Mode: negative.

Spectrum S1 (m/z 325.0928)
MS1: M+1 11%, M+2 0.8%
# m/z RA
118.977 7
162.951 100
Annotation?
Tentative composition C15H17O8-. A better scan would help confirm this. Some main peaks are unassigned, so the spectrum may be mixed. RT 2205 s. CE 35.

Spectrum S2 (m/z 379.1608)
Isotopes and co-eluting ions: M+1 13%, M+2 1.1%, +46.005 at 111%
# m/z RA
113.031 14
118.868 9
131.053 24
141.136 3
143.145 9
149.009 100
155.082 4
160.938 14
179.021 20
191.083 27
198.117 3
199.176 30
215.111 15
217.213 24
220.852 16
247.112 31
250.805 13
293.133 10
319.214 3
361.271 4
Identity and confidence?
Tentative composition C16H27O10-. Another ion of the same compound would help confirm this. Some main peaks are unassigned, so the spectrum may be mixed. RT 2201 s. CE 35.

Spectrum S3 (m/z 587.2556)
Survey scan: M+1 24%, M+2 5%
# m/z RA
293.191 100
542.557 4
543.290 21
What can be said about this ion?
Ranked ion formulas (unconfirmed): C24H43O16- 0.37. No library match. RT 2193 s. CE 35.

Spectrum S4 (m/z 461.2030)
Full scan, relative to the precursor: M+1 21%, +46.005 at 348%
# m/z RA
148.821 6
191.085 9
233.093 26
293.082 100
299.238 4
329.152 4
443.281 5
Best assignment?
Ion formula C21H33O11-; adduct and structure open. A better scan would help confirm this. Some main peaks are unassigned, so the spectrum may be mixed. RT 2244 s. CE 35.

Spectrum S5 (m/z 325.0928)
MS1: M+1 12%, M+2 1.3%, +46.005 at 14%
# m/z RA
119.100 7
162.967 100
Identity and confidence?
Tentative composition C15H17O8-. A better scan would help confirm this. Some main peaks are unassigned, so the spectrum may be mixed. RT 2203 s. CE 35.

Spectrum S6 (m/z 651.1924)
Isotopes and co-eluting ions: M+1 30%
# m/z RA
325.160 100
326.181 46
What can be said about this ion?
Tentative composition C30H35O16-. A better scan would help confirm this. Estimated probability 0.74. RT 2231 s. CE 35.
Annotated peaks: 325.160 C24H21O-

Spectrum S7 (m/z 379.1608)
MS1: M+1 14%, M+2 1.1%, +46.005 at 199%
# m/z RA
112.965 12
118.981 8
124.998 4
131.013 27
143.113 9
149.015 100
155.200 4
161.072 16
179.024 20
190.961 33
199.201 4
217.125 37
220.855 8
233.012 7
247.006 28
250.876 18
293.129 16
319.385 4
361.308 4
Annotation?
Tentative composition C16H27O10-. Another ion of the same compound would help confirm this. Some main peaks are unassigned, so the spectrum may be mixed. RT 2179 s. CE 35.

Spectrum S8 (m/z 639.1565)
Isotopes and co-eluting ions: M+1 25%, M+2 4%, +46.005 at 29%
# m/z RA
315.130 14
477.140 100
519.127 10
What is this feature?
[M-H]- of C28H32O17; probably Isorhamnetin-3,7-di-O-glucoside, COc1cc(-c2oc3cc(OC4OC(CO)C(O)C(O)C4O)cc(O)c3c(=O)c2OC2OC(CO)C(O)C(O)C2O)ccc1O or a near isomer. A better scan would help confirm this. Estimated probability 0.80. RT 2231 s. CE 35.
Annotated peaks: 477.140 C23H25O11-
Structure candidates for C28H32O17 [M-H]-, most likely first: Isorhamnetin-3,7-di-O-glucoside, COc1cc(-c2oc3cc(OC4OC(CO)C(O)C(O)C4O)cc(O)c3c(=O)c2OC2OC(CO)C(O)C(O)C2O)ccc1O, p=11% | Pedunculosumoside F, O=c1c(CO)c(-c2ccc(OC3OC(CO)C(O)C(O)C3O)c(O)c2)oc2cc(OC3OC(CO)C(O)C(O)C3O)cc(O)c12, p=4% | COc1cc(-c2oc3cc(O)cc(O)c3c(=O)c2OC2OC(CO)C(O)C(O)C2O)ccc1OC1OC(CO)C(O)C(O)C1O, p=3% | COc1c(-c2ccc(OC3OC(CO)C(O)C(O)C3O)c(O)c2)oc2cc(OC3OC(CO)C(O)C(O)C3O)cc(O)c2c1=O, p=3% | something else, p=79%

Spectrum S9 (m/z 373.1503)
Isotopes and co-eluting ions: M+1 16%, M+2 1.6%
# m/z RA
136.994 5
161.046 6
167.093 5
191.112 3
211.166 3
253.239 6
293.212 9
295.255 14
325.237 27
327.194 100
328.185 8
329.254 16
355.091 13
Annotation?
Tentative composition C17H25O9-. A better scan would help confirm this. Some main peaks are unassigned, so the spectrum may be mixed. RT 2245 s. CE 35.

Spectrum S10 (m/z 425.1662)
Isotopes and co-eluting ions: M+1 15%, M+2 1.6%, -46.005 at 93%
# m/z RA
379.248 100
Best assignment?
Tentative composition C17H29O12-. A better scan would help confirm this. Some main peaks are unassigned, so the spectrum may be mixed. RT 2185 s. CE 35.

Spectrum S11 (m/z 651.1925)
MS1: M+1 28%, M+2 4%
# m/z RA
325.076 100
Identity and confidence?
Tentative composition C30H35O16-. Estimated probability 0.84. RT 2204 s. CE 35.
Annotated peaks: 325.076 C11H17O11-

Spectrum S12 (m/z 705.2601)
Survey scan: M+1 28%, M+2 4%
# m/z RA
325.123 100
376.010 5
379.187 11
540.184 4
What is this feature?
Ranked ion formulas (unconfirmed): C25H46N4O17P- 0.78. If right, neutral C25H47N4O17P, [M-H]-. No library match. RT 2203 s. CE 35.

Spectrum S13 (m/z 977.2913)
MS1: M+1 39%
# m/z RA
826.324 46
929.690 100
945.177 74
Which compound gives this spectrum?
Tentative composition C45H53O24-. A better scan would help confirm this. Some main peaks are unassigned, so the spectrum may be mixed. RT 2233 s. CE 35.

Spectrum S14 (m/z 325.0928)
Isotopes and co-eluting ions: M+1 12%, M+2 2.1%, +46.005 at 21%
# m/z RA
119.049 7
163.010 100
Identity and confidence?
Tentative composition C15H17O8-. A better scan would help confirm this. Some main peaks are unassigned, so the spectrum may be mixed. RT 2202 s. CE 35.

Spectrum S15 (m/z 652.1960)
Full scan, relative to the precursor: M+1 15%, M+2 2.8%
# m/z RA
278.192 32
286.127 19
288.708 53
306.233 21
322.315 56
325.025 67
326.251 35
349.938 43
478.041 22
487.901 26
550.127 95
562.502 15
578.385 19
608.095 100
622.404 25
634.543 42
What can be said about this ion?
Tentative composition C30H35O16-. The selected precursor is its M+1 isotope peak. RT 2207 s. CE 35.

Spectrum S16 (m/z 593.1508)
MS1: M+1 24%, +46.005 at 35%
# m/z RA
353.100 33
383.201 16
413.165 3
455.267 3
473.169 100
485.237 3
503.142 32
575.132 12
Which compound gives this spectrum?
Ion formula C27H29O15-; adduct and structure open. A better scan would help confirm this. RT 2244 s. CE 35.

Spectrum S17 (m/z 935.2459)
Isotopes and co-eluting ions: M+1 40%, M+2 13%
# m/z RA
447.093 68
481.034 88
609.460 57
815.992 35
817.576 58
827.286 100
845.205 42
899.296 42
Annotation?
Tentative composition C42H47O24-. Some main peaks are unassigned, so the spectrum may be mixed. RT 2207 s. CE 35.

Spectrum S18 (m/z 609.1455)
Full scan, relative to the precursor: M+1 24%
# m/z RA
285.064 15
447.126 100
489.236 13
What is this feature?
Ion formula C27H29O16-; adduct and structure open. A better scan would help confirm this. RT 2202 s. CE 35.

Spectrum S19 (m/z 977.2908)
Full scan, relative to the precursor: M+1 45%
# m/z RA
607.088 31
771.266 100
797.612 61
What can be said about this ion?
Tentative composition C45H53O24-. A better scan would help confirm this. Estimated probability 0.73. RT 2211 s. CE 35.
Annotated peaks: 771.266 C42H43O14-

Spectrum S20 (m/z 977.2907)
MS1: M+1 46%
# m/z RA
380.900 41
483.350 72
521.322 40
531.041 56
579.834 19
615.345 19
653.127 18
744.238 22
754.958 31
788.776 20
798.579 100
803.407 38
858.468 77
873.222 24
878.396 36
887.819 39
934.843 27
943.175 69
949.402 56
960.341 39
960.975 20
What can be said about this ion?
Tentative composition C45H53O24-. A better scan would help confirm this. Some main peaks are unassigned, so the spectrum may be mixed. RT 2216 s. CE 35.

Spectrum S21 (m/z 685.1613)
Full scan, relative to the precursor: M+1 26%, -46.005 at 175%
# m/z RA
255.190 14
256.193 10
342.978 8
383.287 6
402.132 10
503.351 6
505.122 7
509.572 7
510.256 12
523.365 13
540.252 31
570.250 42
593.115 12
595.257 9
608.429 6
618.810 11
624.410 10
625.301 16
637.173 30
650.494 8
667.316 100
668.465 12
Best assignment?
Tentative composition C29H33O19-. Some main peaks are unassigned, so the spectrum may be mixed. RT 2237 s. CE 35.

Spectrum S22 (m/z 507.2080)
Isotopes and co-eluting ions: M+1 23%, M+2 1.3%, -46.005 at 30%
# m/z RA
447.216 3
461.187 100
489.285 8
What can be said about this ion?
Ion formula C22H35O13-; adduct and structure open. A better scan would help confirm this. Some main peaks are unassigned, so the spectrum may be mixed. RT 2239 s. CE 35.

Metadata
Listed for the study as a whole: Petroselinum crispum, blank sample
Instrument: LTQ-FT (Thermo Fisher Scientific)
Sample: cultivar: Paramount; tissue: shoot; organism: Petroselinum crispum
Dataset: LC-MS analysis of parsley
